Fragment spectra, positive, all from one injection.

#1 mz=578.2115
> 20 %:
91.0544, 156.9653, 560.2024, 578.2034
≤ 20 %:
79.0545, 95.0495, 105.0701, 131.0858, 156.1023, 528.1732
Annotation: Precursor loses H2O to 560.2024. Fragments with one fitting formula: 156.1023 C8H14NO2+, 131.0858 C10H11+, 105.0701 C8H9+, 95.0495 C6H7O+, 91.0544 C7H7+, 79.0545 C6H7+. tR 7.6 min.

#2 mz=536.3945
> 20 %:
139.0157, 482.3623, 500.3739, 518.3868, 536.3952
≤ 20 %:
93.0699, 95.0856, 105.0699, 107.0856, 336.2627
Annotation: Ion C31H54NO6+, likely [M+H]+ of C31H53NO6; structure open. tR 9.7 min.
Peak formulas, by exact mass: 93.0699 = C7H9+; 95.0856 = C7H11+; 105.0699 = C8H9+; 107.0856 = C8H11+; 482.3623 = C31H48NO3+; 500.3739 = C31H50NO4+; 536.3952 = C31H54NO6+ (precursor)

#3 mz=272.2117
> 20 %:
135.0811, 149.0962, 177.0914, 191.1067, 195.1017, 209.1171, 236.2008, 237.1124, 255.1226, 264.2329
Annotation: No annotation. tR 5.7 min.

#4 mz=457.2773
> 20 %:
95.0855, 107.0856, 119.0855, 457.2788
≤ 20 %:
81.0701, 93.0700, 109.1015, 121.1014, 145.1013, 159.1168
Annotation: Ion C22H42NaO8+, likely [M+Na]+ of C22H42O8; structure open. Another ion of the same compound would help confirm this. tR 10.4 min.
Peak formulas, by exact mass: 81.0701 = C6H9+; 93.0700 = C7H9+; 95.0855 = C7H11+; 107.0856 = C8H11+; 109.1015 = C8H13+; 119.0855 = C9H11+; 159.1168 = C12H15+; 457.2788 = C22H42NaO8+ (precursor)

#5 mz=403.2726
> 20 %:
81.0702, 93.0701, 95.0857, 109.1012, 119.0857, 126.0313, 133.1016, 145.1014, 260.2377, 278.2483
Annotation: Fragments with one fitting formula: 119.0857 C9H11+, 109.1012 C8H13+, 95.0857 C7H11+, 93.0701 C7H9+, 81.0702 C6H9+. tR 8.4 min.

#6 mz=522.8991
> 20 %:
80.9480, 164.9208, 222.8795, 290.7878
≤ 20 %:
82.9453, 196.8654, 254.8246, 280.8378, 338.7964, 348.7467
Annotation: Reads as inorganic or metal-containing ion. tR 0.6 min.

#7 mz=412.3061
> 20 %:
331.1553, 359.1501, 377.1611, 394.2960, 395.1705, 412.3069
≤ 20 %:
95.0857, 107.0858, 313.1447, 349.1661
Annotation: Precursor loses H2O to 394.2960. Fragments with one fitting formula: 107.0858 C8H11+, 95.0857 C7H11+. tR 6.0 min.

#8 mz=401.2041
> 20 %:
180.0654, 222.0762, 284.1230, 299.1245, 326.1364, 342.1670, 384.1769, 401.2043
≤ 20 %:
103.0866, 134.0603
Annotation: Precursor loses NH3 to 384.1769. Fragments with one fitting formula: 103.0866 C4H11N2O+. Candidate ion formulas, none certain: C17H29N4O7+ (80% of fragment height). tR 0.9 min.

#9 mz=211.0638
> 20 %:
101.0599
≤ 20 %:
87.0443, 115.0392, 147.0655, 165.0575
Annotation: Best ion formula, uncertain: C7H15O5S+. Another ion of the same compound would help confirm this. tR 1.1 min.
Peak formulas, by exact mass: 87.0443 = C4H7O2+; 101.0599 = C5H9O2+; 115.0392 = C5H7O3+; 165.0575 = C6H13O3S+

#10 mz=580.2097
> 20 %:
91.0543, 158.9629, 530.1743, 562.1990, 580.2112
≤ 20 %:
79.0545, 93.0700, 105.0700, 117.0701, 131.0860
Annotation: Precursor loses H2O to 562.1990. Candidate ion formulas, none certain: C31H35NO8P+ (90% of fragment height). Top candidate: [M+H]+ of C31H34NO8P. If C31H35NO8P+: fragment formulas: 562.1990 C31H33NO7P+, 530.1743 C30H29NO6P+, 131.0860 C10H11+, 117.0701 C9H9+, 105.0700 C8H9+, 93.0700 C7H9+, 91.0543 C7H7+, 79.0545 C6H7+. tR 7.6 min.

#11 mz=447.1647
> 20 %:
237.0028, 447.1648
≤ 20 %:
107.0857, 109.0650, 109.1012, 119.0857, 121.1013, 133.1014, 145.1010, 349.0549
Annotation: Best ion formula, uncertain: C23H27O9+. tR 8.4 min.
Peak formulas, by exact mass: 107.0857 = C8H11+; 109.0650 = C7H9O+; 109.1012 = C8H13+; 119.0857 = C9H11+; 349.0549 = C16H13O9+; 447.1648 = C23H27O9+ (precursor)

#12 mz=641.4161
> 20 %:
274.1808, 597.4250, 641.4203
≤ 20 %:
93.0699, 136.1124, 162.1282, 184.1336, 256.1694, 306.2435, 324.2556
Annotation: Best ion formula, uncertain: C37H57N2O7+. tR 8.3 min.
Peak formulas, by exact mass: 93.0699 = C7H9+; 136.1124 = C9H14N+; 162.1282 = C11H16N+; 184.1336 = C10H18NO2+; 256.1694 = C17H22NO+; 274.1808 = C17H24NO2+; 306.2435 = C19H32NO2+; 324.2556 = C22H32N2+•; 597.4250 = C36H57N2O5+; 641.4203 = C37H57N2O7+ (precursor)

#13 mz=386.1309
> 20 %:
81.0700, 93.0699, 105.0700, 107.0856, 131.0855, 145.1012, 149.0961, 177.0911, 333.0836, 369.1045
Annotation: Precursor loses NH3 to 369.1045. Fragments with one fitting formula: 149.0961 C10H13O+, 131.0855 C10H11+, 107.0856 C8H11+, 105.0700 C8H9+, 93.0699 C7H9+, 81.0700 C6H9+. Candidate ion formulas, none certain: C20H18F2N3O3+ (100% of fragment height). tR 8.6 min.

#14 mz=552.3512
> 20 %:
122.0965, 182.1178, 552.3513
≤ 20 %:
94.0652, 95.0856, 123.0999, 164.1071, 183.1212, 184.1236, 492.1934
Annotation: Ion C33H47N2O5+, likely [M+H]+ of C33H46N2O5; structure open. The selected precursor is its M+1 isotope peak. tR 7.9 min.

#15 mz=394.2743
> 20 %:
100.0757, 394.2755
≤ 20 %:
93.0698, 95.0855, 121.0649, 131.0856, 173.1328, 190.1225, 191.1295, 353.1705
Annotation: Best ion formula, uncertain: C26H36NO2+. Another ion of the same compound would help confirm this. tR 9.7 min.
Peak formulas, by exact mass: 93.0698 = C7H9+; 95.0855 = C7H11+; 100.0757 = C5H10NO+; 121.0649 = C8H9O+; 131.0856 = C10H11+; 173.1328 = C13H17+; 190.1225 = C12H16NO+; 394.2755 = C26H36NO2+ (precursor)

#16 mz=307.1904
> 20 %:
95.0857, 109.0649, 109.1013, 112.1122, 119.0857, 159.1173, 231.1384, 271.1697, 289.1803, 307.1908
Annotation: Precursor loses H2O to 289.1803, 2 H2O to 271.1697. Fragments with one fitting formula: 159.1173 C12H15+, 119.0857 C9H11+, 112.1122 C7H14N+, 109.1013 C8H13+, 109.0649 C7H9O+, 95.0857 C7H11+. tR 7.9 min.

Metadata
Source given for the study: environmental samples
Mass spectrometer: Q Exactive
Sample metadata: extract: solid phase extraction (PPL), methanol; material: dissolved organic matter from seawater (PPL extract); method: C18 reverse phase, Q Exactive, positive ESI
Study: Lab ETNP 2017 and 2018
Tags: DOM, marine metabolomes
MassIVE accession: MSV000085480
